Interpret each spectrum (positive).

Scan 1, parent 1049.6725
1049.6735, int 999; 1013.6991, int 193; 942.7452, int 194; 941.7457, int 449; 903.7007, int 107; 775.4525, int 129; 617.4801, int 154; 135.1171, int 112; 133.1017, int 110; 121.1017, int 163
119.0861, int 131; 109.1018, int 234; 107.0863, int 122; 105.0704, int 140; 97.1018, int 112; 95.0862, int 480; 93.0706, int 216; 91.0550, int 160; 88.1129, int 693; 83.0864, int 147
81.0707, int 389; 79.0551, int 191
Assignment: Mass differences fit HCl to 1013.6991. By mass alone: 133.1017 C10H13+, 121.1017 C9H13+, 119.0861 C9H11+, 109.1018 C8H13+, 107.0863 C8H11+, 105.0704 C8H9+, 97.1018 C7H13+, 95.0862 C7H11+, 93.0706 C7H9+, 91.0550 C7H7+, 88.1129 C5H14N+, 83.0864 C6H11+, 81.0707 C6H9+, 79.0551 C6H7+. Often a marker: 91.0550 (benzyl or tropylium); isomers are possible. Formula: undetermined. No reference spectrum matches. tR 14.7 min.

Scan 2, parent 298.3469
298.3479, int 999 C20H44N+ (precursor); 296.1253, int 35; 283.2720, int 32; 279.2323, int 39; 243.2249, int 32; 179.9467, int 31; 128.8512, int 36; 99.0810, int 32; 95.0858, int 40; 91.9321, int 259
87.0443, int 33; 85.1019, int 164 C6H13+; 84.0558, int 30; 81.0705, int 36; 71.0863, int 286 C5H11+; 69.0707, int 34 C5H9+; 67.0551, int 49; 63.0025, int 31; 57.0708, int 305 C4H9+
Assignment: Composition C20H44N+; not identified further. A better scan would help confirm this. Estimated probability 0.98. tR 6.8 min.

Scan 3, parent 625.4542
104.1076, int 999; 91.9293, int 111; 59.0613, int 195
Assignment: By mass alone: 104.1076 C5H14NO+, 59.0613 C2H7N2+. Often a marker: 104.1076 (choline); isomers are possible. Formula: undetermined. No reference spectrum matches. tR 4.0 min.

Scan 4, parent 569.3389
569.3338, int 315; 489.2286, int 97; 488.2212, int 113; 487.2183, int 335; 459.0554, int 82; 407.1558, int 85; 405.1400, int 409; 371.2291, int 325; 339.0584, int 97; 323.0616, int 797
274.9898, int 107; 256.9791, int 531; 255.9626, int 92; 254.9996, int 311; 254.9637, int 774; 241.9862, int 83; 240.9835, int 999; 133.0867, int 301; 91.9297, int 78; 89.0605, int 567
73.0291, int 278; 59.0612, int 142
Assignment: By mass alone: 89.0605 C4H9O2+, 73.0291 C3H5O2+, 59.0612 C2H7N2+. Often a marker: 89.0605 (polyethylene glycol unit); isomers are possible. Formula: undetermined. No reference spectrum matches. tR 12.3 min.

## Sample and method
Organism: Homo sapiens
MS platform: Q-Exactive
Preparation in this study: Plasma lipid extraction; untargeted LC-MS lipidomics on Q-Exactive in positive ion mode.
Material: plasma
Method: positive mode LC-MS, Q-Exactive
Clinical group: normal control
Project: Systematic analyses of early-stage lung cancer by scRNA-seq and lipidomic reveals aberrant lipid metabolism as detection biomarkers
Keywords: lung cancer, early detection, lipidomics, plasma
